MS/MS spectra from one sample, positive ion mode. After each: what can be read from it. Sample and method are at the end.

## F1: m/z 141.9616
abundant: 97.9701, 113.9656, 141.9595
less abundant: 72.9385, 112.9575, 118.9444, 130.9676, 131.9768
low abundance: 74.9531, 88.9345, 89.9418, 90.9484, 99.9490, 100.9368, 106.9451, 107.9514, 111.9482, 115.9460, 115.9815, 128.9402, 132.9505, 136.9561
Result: Reads as inorganic or metal-containing ion. Confidence 0.80. Observed at 0.7 min.

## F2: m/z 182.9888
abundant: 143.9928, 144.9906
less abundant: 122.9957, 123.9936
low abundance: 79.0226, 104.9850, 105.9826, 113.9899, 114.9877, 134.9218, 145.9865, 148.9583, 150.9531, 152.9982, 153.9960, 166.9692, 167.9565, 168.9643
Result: Reads as inorganic or metal-containing ion. A better scan would help confirm this. Confidence 0.77. Observed at 0.7 min.

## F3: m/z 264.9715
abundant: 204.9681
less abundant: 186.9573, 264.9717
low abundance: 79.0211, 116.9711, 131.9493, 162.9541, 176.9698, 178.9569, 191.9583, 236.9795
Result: Reads as inorganic or metal-containing ion. Confidence 0.80. Observed at 0.8 min.

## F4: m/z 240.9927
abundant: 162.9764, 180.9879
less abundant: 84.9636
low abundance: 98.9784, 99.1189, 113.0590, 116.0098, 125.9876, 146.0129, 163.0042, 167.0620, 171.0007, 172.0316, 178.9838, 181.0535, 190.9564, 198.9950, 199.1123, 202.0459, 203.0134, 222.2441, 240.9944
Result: Reads as inorganic or metal-containing ion. Confidence 0.80. Observed at 0.9 min.

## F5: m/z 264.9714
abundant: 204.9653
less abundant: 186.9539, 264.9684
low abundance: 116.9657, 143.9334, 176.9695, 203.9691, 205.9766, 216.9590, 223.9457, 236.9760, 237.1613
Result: Reads as inorganic or metal-containing ion. Confidence 0.80. Observed at 1.6 min.

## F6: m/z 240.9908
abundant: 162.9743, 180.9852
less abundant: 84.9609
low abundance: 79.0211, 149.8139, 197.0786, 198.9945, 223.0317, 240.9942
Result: Reads as inorganic or metal-containing ion. Confidence 0.80. Observed at 1.8 min.

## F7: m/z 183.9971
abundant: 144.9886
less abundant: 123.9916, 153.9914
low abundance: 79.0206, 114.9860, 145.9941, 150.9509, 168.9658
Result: Reads as inorganic or metal-containing ion. Confidence 0.80. Observed at 2.3 min.

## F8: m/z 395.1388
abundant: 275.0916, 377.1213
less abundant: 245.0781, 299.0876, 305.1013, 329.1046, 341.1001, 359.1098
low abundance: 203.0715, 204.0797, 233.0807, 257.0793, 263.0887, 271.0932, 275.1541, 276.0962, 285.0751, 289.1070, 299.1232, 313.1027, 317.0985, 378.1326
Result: Tentatively aloesin, CC(=O)Cc1cc(=O)c2c(C)cc(O)c(C3OC(CO)C(O)C(O)C3O)c2o1 (C19H22O9, [M+H]+). Likely class: Organooxygen compounds. Confidence 0.68. Observed at 2.3 min.
Peak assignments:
- 377.1213 C19H21O8+ loss of H2O
- 341.1001 C19H17O6+ loss of 3 H2O
- 329.1046 C18H17O6+ loss of CH6O3
- 305.1013 C16H17O6+ loss of C3H6O3
- 275.0916 C15H15O5+
- 233.0807 C13H13O4+
Structure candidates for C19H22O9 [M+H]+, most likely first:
- aloesin, CC(=O)Cc1cc(=O)c2c(C)cc(O)c(C3OC(CO)C(O)C(O)C3O)c2o1: 68%
- none of these: 32%

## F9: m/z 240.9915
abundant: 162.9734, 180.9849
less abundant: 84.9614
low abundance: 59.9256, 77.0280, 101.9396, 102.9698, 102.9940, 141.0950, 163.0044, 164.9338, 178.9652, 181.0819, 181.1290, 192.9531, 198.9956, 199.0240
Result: Reads as inorganic or metal-containing ion. Confidence 0.80. Observed at 2.5 min.

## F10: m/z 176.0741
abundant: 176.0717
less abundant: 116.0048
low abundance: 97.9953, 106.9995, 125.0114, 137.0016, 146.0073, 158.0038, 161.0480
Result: Ion C10H10NO2+, likely [M+H]+ of C10H9NO2; structure open. Observed at 2.6 min.

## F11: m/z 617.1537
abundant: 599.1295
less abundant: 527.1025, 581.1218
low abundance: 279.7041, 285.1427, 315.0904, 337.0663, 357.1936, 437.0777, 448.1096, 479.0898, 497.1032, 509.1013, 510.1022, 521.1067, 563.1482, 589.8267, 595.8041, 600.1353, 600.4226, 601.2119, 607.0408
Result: Ion C27H30NaO15+, likely [M+Na]+ of C27H30O15; structure open. Observed at 3.0 min.

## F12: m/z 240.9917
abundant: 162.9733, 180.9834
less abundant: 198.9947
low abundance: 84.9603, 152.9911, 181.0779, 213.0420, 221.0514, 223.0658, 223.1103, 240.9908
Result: Reads as inorganic or metal-containing ion. Confidence 0.80. Observed at 3.0 min.

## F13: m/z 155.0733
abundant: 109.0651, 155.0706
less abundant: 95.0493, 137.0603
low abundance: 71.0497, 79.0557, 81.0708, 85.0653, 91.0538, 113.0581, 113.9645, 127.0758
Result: Ion C8H11O3+, likely [M+H]+ of C8H10O3; structure open. Confidence 0.78. Observed at 3.1 min.
Peak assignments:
- 155.0706 precursor
- 137.0603 C8H9O2+ loss of H2O
- 127.0758 C7H11O2+ loss of CO
- 109.0651 C7H9O+ loss of CH2O2
- 95.0493 C6H7O+ loss of C2H4O2
- 85.0653 C5H9O+ loss of C3H2O2
- 81.0708 C6H9+ loss of C2H2O3
- 71.0497 C4H7O+ loss of C4H4O2

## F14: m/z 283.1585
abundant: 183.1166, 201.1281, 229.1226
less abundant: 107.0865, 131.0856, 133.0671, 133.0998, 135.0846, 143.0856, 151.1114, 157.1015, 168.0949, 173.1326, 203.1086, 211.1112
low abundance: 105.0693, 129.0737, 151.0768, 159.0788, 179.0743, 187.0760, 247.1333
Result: By mass alone: 131.0856 C10H11+, 107.0865 C8H11+. Candidate ion formulas, none certain: C14H24N2O2P+ 0.18. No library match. Observed at 3.4 min.

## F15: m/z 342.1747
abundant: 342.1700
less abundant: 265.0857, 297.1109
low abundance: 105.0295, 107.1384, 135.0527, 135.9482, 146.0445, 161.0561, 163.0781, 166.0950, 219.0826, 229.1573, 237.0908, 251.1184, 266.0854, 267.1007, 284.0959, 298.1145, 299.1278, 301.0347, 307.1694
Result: Best ion formula, uncertain: C20H24NO4+. Confidence 0.80. Observed at 3.6 min.
Peak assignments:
- 342.1700 precursor
- 299.1278 C18H19O4+ loss of C2H5N
- 297.1109 C18H17O4+ loss of C2H7N
- 265.0857 C17H13O3+ loss of C3H11NO
- 237.0908 C16H13O2+

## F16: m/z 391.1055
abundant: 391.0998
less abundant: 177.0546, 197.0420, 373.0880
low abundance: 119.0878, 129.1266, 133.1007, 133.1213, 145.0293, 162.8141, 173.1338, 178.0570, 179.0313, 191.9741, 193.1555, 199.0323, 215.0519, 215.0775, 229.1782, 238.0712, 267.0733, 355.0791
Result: [M+Na]+ of C17H20O9; a weak lead is 3-O-Feruloylquinic acid, COc1cc(C=CC(=O)OC2CC(O)(C(=O)O)CC(O)C2O)ccc1O or something close to it. Confidence 0.58. Observed at 3.7 min.
Peak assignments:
- 391.0998 precursor
- 373.0880 C17H18NaO8+ loss of H2O
- 267.0733 C9H15O9+
- 215.0775 C6H15O8+
- 215.0519 C7H12NaO6+
- 197.0420 C7H10NaO5+
- 179.0313 C7H8NaO4+
- 177.0546 C10H9O3+
- 173.1338 C13H17+
- 145.0293 C9H5O2+
- 133.1007 C10H13+

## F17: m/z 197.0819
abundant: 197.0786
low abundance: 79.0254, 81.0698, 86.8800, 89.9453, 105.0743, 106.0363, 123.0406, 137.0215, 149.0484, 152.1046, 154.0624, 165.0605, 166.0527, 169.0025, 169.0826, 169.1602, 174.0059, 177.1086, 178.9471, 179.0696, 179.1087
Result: Neutral losses: H2O to 179.0696. By mass alone: 81.0698 C6H9+. No confident formula. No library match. Observed at 3.8 min.

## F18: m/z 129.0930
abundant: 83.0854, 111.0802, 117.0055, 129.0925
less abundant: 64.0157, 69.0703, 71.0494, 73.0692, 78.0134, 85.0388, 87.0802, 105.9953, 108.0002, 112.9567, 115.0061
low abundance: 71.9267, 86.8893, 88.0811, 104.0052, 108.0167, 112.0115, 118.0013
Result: Neutral losses: C2H4O2 to 69.0703. By mass alone: 69.0703 C5H9+. No confident formula. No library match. Observed at 3.8 min.

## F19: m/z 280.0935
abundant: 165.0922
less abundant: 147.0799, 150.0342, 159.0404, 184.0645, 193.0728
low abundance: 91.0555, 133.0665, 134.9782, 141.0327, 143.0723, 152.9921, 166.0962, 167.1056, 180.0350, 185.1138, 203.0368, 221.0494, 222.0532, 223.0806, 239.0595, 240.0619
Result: Candidate ion formulas, none certain: C12H14N3O5+ 0.60. The first would be C12H13N3O5 as [M+H]+. If C12H14N3O5+: assigned ions: 165.0922 C10H13O2+, 159.0404 C5H7N2O4+, 147.0799 C10H11O+. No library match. Observed at 3.9 min.

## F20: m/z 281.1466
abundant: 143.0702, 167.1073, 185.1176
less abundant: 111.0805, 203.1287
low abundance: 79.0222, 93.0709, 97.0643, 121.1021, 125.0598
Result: By mass alone: 121.1021 C9H13+, 93.0709 C7H9+. No confident formula. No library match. Observed at 4.0 min.

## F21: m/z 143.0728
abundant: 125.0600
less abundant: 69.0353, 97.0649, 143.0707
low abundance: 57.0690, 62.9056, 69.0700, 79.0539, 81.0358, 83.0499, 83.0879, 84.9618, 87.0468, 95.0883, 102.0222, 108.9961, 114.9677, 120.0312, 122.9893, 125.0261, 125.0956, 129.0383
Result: No confident formula. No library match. Observed at 4.0 min.

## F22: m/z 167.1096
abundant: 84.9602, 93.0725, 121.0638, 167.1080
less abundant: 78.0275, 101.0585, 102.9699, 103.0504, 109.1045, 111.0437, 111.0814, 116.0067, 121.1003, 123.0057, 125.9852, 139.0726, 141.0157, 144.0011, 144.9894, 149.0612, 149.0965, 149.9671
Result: No confident formula. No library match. Observed at 4.0 min.

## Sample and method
Acquired on: Maxis II HD Bruker q-TOF
Sample metadata: method: filtering window 1 Da; material: NIH natural products library plate 15
Dataset: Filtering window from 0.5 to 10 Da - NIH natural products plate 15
